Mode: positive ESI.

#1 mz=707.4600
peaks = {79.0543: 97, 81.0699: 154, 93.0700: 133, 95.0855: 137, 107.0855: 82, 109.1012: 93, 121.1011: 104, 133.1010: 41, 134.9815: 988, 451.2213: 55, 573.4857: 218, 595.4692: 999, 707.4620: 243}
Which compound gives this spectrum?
Ion C38H69NaO8P+, likely [M+Na]+ of C38H69O8P; structure open. Retention time: 457 s.
Possible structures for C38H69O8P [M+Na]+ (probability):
- CCC=CCC=CCC=CCCCCCCCC(=O)OC(COC(=O)CCCCCCCCCCCCCCC)COP(=O)(O)OC: 30%
- CCC=CCC=CCC=CCCCCCCCC(=O)OCC(COP(=O)(O)OC)OC(=O)CCCCCCCCCCCCCCC (in silico): 4%
- CCCCC=CCC=CCCCCCCCC(=O)OC(COC(=O)CCCCCCCC=CCCCCCCC)COP(=O)(O)OC: 3%
- other: 63%
Assigned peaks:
- 707.4620 precursor
- 451.2213 C22H37NaO6P+
- 134.9815 CH5NaO4P+
- 133.1010 C10H13+
- 121.1011 C9H13+
- 109.1012 C8H13+
- 107.0855 C8H11+
- 95.0855 C7H11+
- 93.0700 C7H9+
- 81.0699 C6H9+
- 79.0543 C6H7+

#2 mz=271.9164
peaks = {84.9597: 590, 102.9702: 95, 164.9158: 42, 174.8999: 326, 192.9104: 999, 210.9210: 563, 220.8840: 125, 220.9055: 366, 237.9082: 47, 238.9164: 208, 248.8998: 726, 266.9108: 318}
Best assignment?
Likely inorganic or metal-containing ion. Retention time: 472 s.

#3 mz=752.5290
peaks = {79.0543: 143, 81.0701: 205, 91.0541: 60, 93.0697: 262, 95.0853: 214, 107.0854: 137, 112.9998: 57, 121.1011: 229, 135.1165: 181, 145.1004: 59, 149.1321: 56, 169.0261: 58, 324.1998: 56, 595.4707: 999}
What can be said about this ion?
Formula candidates: C42H74NO10+, score 0.68. Top candidate: [M+H]+ of C42H73NO10. If C42H74NO10+: assigned ions: 595.4707 C39H63O4+, 324.1998 C14H30NO7+, 149.1321 C11H17+, 145.1004 C11H13+, 135.1165 C10H15+, 121.1011 C9H13+, 107.0854 C8H11+, 95.0853 C7H11+, 93.0697 C7H9+, 91.0541 C7H7+, 81.0701 C6H9+, 79.0543 C6H7+. Retention time: 457 s.

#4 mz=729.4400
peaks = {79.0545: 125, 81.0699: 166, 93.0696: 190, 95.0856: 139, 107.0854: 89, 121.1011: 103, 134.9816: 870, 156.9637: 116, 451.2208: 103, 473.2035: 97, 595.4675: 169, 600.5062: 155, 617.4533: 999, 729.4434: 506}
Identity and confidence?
Fragments with one fitting formula: 121.1011 C9H13+, 107.0854 C8H11+, 95.0856 C7H11+, 93.0696 C7H9+, 81.0699 C6H9+, 79.0545 C6H7+. Retention time: 453 s.

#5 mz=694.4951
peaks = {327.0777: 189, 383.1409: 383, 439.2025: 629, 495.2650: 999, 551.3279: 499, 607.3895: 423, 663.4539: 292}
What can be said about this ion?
Neutral losses: CH5N to 663.4539. Formula candidates: C43H69NO4P+, score 0.17. Retention time: 452 s.

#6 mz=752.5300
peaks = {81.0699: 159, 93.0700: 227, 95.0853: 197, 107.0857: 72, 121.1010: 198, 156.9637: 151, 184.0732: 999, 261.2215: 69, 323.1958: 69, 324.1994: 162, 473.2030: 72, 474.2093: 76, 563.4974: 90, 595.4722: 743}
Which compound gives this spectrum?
Fragments with one fitting formula: 121.1010 C9H13+, 107.0857 C8H11+, 95.0853 C7H11+, 93.0700 C7H9+, 81.0699 C6H9+. Retention time: 461 s.

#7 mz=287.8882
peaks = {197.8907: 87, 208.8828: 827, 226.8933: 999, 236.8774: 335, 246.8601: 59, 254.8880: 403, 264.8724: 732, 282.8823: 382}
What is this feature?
Likely inorganic or metal-containing ion. Retention time: 471 s.

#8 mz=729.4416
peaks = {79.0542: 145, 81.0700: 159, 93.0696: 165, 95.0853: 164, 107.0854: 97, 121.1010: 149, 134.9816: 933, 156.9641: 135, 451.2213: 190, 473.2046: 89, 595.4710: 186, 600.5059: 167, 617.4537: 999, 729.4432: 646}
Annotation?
Fragments with one fitting formula: 121.1010 C9H13+, 107.0854 C8H11+, 95.0853 C7H11+, 93.0696 C7H9+, 81.0700 C6H9+, 79.0542 C6H7+. Retention time: 456 s.

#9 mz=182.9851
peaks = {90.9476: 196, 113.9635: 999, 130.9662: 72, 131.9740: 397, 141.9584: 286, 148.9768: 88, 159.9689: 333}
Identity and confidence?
Likely inorganic or metal-containing ion. Retention time: 486 s.

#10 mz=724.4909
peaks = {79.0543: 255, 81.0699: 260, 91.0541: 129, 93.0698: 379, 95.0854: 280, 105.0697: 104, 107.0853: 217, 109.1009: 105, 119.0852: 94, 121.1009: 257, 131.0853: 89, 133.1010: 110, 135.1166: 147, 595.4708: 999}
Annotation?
Ion formula probably C40H71NO8P+. Retention time: 451 s.
Assigned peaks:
- 135.1166 C10H15+
- 133.1010 C10H13+
- 131.0853 C10H11+
- 121.1009 C9H13+
- 119.0852 C9H11+
- 109.1009 C8H13+
- 107.0853 C8H11+
- 105.0697 C8H9+
- 95.0854 C7H11+
- 93.0698 C7H9+
- 91.0541 C7H7+
- 81.0699 C6H9+
- 79.0543 C6H7+

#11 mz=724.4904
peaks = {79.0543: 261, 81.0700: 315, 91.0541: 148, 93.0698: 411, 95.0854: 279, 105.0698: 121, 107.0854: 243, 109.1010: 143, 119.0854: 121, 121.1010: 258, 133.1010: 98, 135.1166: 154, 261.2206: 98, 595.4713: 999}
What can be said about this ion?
Ion formula probably C38H72NNaO8P+. Another ion of the same compound would help confirm this. Retention time: 456 s.
Assigned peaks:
- 261.2206 C18H29O+
- 135.1166 C10H15+
- 133.1010 C10H13+
- 121.1010 C9H13+
- 119.0854 C9H11+
- 109.1010 C8H13+
- 107.0854 C8H11+
- 105.0698 C8H9+
- 95.0854 C7H11+
- 93.0698 C7H9+
- 91.0541 C7H7+
- 81.0700 C6H9+
- 79.0543 C6H7+

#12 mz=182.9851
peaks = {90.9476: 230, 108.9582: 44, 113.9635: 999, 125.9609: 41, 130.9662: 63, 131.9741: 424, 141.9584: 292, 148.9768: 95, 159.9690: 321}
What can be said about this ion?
Reads as iron adduct ion (FeC5H7N2O2+). Retention time: 475 s.

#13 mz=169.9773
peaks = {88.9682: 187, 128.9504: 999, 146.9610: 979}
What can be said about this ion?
Likely inorganic or metal-containing ion. Retention time: 470 s.

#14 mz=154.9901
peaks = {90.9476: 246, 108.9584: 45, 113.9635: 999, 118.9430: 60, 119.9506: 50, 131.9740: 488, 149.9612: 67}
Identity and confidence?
Likely inorganic or metal-containing ion. Retention time: 471 s.

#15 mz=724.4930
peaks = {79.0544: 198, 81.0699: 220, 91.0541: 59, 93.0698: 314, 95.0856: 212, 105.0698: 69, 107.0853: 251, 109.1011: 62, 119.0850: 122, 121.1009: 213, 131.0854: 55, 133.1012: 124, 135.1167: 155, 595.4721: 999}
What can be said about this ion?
Likely CCC=CCC=CCC=CCCCCCCCC(=O)OCC(COP(=O)(O)OC)OC(=O)CCCCCCCC=CCC=CCC=CCC or a close isomer (C40H67O8P, [M+NH4]+). Retention time: 466 s.
Possible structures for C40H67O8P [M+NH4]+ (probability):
- CCC=CCC=CCC=CCCCCCCCC(=O)OCC(COP(=O)(O)OC)OC(=O)CCCCCCCC=CCC=CCC=CCC: 80%
- other: 20%
Assigned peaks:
- 135.1167 C10H15+
- 133.1012 C10H13+
- 131.0854 C10H11+
- 121.1009 C9H13+
- 119.0850 C9H11+
- 109.1011 C8H13+
- 107.0853 C8H11+
- 105.0698 C8H9+
- 95.0856 C7H11+
- 93.0698 C7H9+
- 91.0541 C7H7+
- 81.0699 C6H9+
- 79.0544 C6H7+

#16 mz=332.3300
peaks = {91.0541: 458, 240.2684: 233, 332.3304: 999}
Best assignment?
Tentatively Benzyl-dimethyl-tetradecylammonium, CCCCCCCCCCCCCC[N+](C)(C)Cc1ccccc1 or a related isomer (C23H42N, [M]+). Retention time: 455 s.
Possible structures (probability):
- Benzyl-dimethyl-tetradecylammonium, CCCCCCCCCCCCCC[N+](C)(C)Cc1ccccc1 as [M]+: 63%
- N-benzylhexadecan-1-amine, CCCCCCCCCCCCCCCCNCc1ccccc1 as [M+H]+: 4%
- N-benzyl-14-methylpentadecan-1-amine, CC(C)CCCCCCCCCCCCCNCc1ccccc1 as [M+H]+: 4%
- other: 29%
Assigned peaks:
- 332.3304 precursor
- 240.2684 C16H34N+
- 91.0541 C7H7+

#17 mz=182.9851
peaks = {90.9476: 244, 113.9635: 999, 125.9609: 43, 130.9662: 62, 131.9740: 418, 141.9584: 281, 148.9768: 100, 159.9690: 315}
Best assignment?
Likely inorganic or metal-containing ion. Retention time: 480 s.

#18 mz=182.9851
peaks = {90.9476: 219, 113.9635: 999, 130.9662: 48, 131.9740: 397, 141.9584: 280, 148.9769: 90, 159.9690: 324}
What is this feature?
Likely inorganic or metal-containing ion. Retention time: 491 s.

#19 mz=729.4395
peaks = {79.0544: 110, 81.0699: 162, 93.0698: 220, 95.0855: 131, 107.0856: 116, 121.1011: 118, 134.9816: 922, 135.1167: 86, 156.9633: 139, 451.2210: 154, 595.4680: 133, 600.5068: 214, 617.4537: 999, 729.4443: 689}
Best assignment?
Fragments with one fitting formula: 135.1167 C10H15+, 121.1011 C9H13+, 107.0856 C8H11+, 95.0855 C7H11+, 93.0698 C7H9+, 81.0699 C6H9+, 79.0544 C6H7+. Retention time: 459 s.

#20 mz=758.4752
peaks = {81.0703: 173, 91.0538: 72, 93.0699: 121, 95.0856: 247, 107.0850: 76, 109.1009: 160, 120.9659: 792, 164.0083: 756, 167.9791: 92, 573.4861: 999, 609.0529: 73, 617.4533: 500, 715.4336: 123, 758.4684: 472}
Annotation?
Ion formula C41H70NNaO8P+; adduct and structure open. This scan alone may not settle the call. Retention time: 464 s.
Assigned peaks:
- 758.4684 precursor
- 715.4336 C39H65NaO8P+
- 164.0083 C2H8NNaO4P+
- 109.1009 C8H13+
- 107.0850 C8H11+
- 95.0856 C7H11+
- 93.0699 C7H9+
- 91.0538 C7H7+
- 81.0703 C6H9+

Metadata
Organism or sample type: Cucumis melo
Instrument: Q Exactive
Preparation in this study: Radicles cut in three sections, extracted with 1 ml methanol, 2 h incubation, centrifuged. Q Exactive with Vanquish UHPLC, C18 Kinetex column, water/acetonitrile with 0.1% formic acid, positive mode data-dependent MS/MS.
Root section: inicio
Material: radicle section (root)
Treatment: Bacillus subtilis eps mutant
Extract: methanol
Time: 5 days after seed treatment
Dataset: Roots metabolome analysis bacteria
